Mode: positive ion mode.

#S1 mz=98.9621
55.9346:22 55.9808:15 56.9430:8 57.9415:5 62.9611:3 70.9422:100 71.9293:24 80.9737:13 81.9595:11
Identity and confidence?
Reads as inorganic or metal-containing ion.

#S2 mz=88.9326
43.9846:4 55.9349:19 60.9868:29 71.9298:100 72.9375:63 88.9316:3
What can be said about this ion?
Reads as inorganic or metal-containing ion.

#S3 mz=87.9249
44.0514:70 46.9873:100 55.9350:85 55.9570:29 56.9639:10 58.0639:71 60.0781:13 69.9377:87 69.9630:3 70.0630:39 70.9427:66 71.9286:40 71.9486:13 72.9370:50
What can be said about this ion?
Reads as inorganic or metal-containing ion.

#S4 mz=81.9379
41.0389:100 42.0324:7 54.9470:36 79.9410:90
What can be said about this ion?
Reads as inorganic or metal-containing ion.

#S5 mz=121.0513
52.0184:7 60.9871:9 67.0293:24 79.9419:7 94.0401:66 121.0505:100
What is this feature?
Likely Purine, c1ncc2nc[nH]c2n1 (C5H4N4, [M+H]+).
Chance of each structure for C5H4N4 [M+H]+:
  Purine, c1ncc2nc[nH]c2n1 0.80
  4-aminopyrimidine-5-carbonitrile, N#Cc1cncnc1N 0.04
  1H-pyrrolo[2,3-d]imidazol-5-imine, N=C1C=c2[nH]cnc2=N1 0.03
  other 0.13
Peak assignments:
  121.0505 precursor
  94.0401 C4H4N3+ loss of HCN
  67.0293 C3H3N2+ loss of C2H2N2
  52.0184 C3H2N+ loss of C2H3N3

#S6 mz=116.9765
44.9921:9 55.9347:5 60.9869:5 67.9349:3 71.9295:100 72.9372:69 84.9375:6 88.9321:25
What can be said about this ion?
Reads as inorganic or metal-containing ion.

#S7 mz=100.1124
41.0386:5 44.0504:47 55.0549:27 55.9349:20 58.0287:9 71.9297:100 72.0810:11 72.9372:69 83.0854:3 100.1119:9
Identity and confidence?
C6H14N+; most likely C6H13N as [M+H]+. No structure assigned. Much of the strong signal is not assigned to this ion.

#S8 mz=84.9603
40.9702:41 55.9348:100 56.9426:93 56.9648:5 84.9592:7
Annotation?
Reads as inorganic or metal-containing ion.

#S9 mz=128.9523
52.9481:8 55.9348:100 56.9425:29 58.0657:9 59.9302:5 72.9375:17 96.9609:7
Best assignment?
Reads as inorganic or metal-containing ion.

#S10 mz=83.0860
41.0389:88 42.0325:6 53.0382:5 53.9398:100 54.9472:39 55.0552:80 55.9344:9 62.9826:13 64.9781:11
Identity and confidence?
Ion formula C6H11+; adduct and structure open. Another ion of the same compound would help confirm this.
Peak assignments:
  55.0552 C4H7+ loss of C2H4
  53.0382 C4H5+ loss of C2H6
  41.0389 C3H5+ loss of C3H6

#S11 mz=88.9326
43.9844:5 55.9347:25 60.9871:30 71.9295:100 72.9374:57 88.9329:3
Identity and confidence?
Reads as inorganic or metal-containing ion.

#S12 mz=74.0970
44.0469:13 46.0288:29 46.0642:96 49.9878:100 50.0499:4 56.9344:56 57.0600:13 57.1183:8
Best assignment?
Ion formula C4H12N+; adduct and structure open. Possibly formed in the source.

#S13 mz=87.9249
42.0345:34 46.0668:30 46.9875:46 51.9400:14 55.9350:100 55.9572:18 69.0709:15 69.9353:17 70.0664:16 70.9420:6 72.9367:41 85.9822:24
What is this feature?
Reads as inorganic or metal-containing ion.

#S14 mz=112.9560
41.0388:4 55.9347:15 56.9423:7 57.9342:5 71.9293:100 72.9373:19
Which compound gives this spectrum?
Reads as inorganic or metal-containing ion.

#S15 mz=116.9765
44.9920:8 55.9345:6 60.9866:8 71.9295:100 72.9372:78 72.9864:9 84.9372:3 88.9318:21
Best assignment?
Reads as inorganic or metal-containing ion.

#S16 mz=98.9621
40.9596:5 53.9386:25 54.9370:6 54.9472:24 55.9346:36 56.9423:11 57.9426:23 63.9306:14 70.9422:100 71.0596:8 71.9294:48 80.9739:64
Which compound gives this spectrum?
Reads as inorganic or metal-containing ion.

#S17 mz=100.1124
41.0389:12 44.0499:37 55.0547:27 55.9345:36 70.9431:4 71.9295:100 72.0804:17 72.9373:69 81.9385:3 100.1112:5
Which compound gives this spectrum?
C6H14N+; most likely C6H13N as [M+H]+. No structure assigned. Much of the strong signal is not assigned to this ion.

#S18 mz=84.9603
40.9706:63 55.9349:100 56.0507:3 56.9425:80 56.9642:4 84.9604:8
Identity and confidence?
Reads as inorganic or metal-containing ion.

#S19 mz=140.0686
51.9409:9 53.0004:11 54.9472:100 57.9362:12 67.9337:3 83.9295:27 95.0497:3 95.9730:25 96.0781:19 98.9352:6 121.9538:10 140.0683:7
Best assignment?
Tentative composition C5H11NNaO2+. The call may need more than this one scan. Much of the strong signal is not assigned to this ion.

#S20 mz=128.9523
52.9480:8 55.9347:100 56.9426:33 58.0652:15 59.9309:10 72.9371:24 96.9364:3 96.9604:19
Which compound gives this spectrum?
Reads as inorganic or metal-containing ion.

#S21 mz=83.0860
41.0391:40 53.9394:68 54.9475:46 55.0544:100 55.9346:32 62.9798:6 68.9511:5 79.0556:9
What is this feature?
Ion formula C6H11+; adduct and structure open. Another ion of the same compound would help confirm this.

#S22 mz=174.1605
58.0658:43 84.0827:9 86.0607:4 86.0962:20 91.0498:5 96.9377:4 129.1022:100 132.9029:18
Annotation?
Tentative composition C8H20N3O+.
Peak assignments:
  129.1022 C6H13N2O+ loss of C2H7N
  86.0962 C5H12N+ loss of C3H8N2O
  86.0607 C4H8NO+ loss of C4H12N2
  58.0658 C3H8N+

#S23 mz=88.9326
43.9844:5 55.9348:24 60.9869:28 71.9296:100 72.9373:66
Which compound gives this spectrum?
Reads as inorganic or metal-containing ion.

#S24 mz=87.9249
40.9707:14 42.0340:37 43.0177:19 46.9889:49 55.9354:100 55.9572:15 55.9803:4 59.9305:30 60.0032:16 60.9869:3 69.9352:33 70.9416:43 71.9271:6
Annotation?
Reads as inorganic or metal-containing ion.

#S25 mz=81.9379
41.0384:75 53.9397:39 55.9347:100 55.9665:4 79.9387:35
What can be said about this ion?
Reads as inorganic or metal-containing ion.

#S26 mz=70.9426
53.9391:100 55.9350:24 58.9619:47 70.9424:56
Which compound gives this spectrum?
Reads as inorganic or metal-containing ion.

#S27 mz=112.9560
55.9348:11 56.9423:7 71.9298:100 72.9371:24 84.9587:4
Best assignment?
Reads as inorganic or metal-containing ion.

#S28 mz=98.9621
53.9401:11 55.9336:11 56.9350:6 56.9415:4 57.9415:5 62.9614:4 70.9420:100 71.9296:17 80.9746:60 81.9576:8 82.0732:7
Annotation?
Reads as inorganic or metal-containing ion.

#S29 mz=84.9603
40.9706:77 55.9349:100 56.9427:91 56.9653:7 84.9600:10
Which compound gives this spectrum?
Reads as inorganic or metal-containing ion.

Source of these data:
Species: Homo sapiens
MS platform: 6545 Q-TOF LC/MS
This injection: dose: 30 uL injection
Title: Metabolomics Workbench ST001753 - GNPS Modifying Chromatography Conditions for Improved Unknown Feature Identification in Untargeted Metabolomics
